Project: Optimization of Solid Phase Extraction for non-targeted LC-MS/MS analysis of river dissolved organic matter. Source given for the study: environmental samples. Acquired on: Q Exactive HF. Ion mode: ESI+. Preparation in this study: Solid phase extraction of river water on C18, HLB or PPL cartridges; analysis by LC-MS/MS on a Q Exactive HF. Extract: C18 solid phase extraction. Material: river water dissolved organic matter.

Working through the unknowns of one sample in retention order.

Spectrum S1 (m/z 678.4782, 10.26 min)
57.0707 22 C4H9+
71.0861 44 C5H11+
85.1017 25 C6H13+
87.0445 12 C4H7O2+
89.0602 100 C4H9O2+
121.0652 10 C8H9O+
133.0861 40 C6H13O3+
147.0804 9 C10H11O+
149.0959 8 C10H13O+
177.1122 11 C8H17O4+
219.0633 8
219.0898 17 C12H13NO3+•
247.2054 22 C17H27O+
291.2324 23 C19H31O2+
Best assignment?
[M+NH4]+ of C35H64O11; a weak lead is CC(C)CCCCCCc1ccc(OCCOCCOCCOCCOCCOCCOCCOCCOCCOCCO)cc1 or something close to it. Class: Phenol ethers. Estimated probability 0.52.
Structure candidates for C35H64O11 [M+NH4]+, most likely first: 29% CCCCCCCCCc1ccc(OCCOCCOCCOCCOCCOCCOCCOCCOCCOCCO)cc1; 14% CCCCCCC(C)(C)c1ccc(OCCOCCOCCOCCOCCOCCOCCOCCOCCOCCO)cc1; 6% CC(C)C(C)CC(C)(C)c1ccc(OCCOCCOCCOCCOCCOCCOCCOCCOCCOCCO)cc1; 3% CC(C)CCCCCCc1ccc(OCCOCCOCCOCCOCCOCCOCCOCCOCCOCCO)cc1; 48% other

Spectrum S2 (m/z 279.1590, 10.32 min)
57.0706 34 C4H9+
67.0549 16 C5H7+
69.0705 17 C5H9+
81.0704 18 C6H9+
83.0860 9 C6H11+
93.0704 10 C7H9+
95.0859 15 C7H11+
107.0858 8 C8H11+
109.1014 9 C8H13+
121.1020 9 C9H13+
135.1168 8 C10H15+
149.0235 100 C8H5O3+
153.1276 8 C10H17O+
218.8708 9
What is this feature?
[M+H]+ of C16H22O4; a weak lead is Dibutyl phthalate, CCCCOC(=O)c1ccccc1C(=O)OCCCC or something close to it. Class: Benzene and substituted derivatives. Estimated probability 0.64.
Structure candidates for C16H22O4 [M+H]+, most likely first: 64% Dibutyl phthalate, CCCCOC(=O)c1ccccc1C(=O)OCCCC; 6% Diisobutyl phthalate, CC(C)COC(=O)c1ccccc1C(=O)OCC(C)C; 30% other

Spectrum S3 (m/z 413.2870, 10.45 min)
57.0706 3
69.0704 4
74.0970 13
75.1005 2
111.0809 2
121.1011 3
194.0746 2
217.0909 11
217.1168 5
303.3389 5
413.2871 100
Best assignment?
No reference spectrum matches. No formula scored well. Small ions: 121.1011 C9H13+, 111.0809 C7H11O+, 69.0704 C5H9+.

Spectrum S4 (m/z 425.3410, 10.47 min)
89.0599 15
95.0860 22 C7H11+
107.0856 13 C8H11+
109.1013 22 C8H13+
111.0806 20 C7H11O+
119.0856 15 C9H11+
121.1012 18 C9H13+
147.1166 14 C11H15+
161.1328 20 C12H17+
201.1636 15 C15H21+
205.1589 16 C14H21O+
281.1360 34
357.1458 34
365.1935 100
What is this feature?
Best ion formula, uncertain: C29H45O2+. Estimated probability 0.81.

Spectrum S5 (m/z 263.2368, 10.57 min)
57.0705 20 C4H9+
67.0549 76 C5H7+
69.0704 17 C5H9+
81.0704 100 C6H9+
83.0860 17 C6H11+
93.0702 24 C7H9+
95.0860 95 C7H11+
109.1014 60 C8H13+
121.1013 20 C9H13+
123.1170 31 C9H15+
133.1012 20 C10H13+
147.1166 18 C11H15+
245.2256 30
263.2366 67 precursor
What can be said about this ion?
Ion formula C18H31O+; adduct and structure open. Class: Fatty Acyls. Estimated probability 1.00.

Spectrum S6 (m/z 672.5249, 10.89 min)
57.0706 30 C4H9+
59.0498 10 C3H7O+
71.0861 29 C5H11+
73.0652 7 C4H9O+
74.0969 15
83.0856 5 C6H11+
85.1014 18 C6H13+
87.0443 11 C4H7O2+
89.0601 100 C4H9O2+
97.1015 6 C7H13+
133.0860 40 C6H13O3+
177.1115 10 C8H17O4+
217.0927 31
303.3158 8
Which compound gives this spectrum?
[M+NH4]+ of C34H70O11; a weak lead is CCCCCCCCCCCCCCOCCOCCOCCOCCOCCOCCOCCOCCOCCOCCO or something close to it. Class: Organooxygen compounds. Estimated probability 0.58.
Structure candidates for C34H70O11 [M+NH4]+, most likely first: 58% CCCCCCCCCCCCCCOCCOCCOCCOCCOCCOCCOCCOCCOCCOCCO; 42% other

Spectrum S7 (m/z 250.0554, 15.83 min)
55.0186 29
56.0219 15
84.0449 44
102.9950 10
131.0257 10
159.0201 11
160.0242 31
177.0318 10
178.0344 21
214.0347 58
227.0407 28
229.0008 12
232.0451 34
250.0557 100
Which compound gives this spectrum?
Best ion formula, uncertain: C9H14O6P+. What was isolated is the M+1 isotope of that ion.
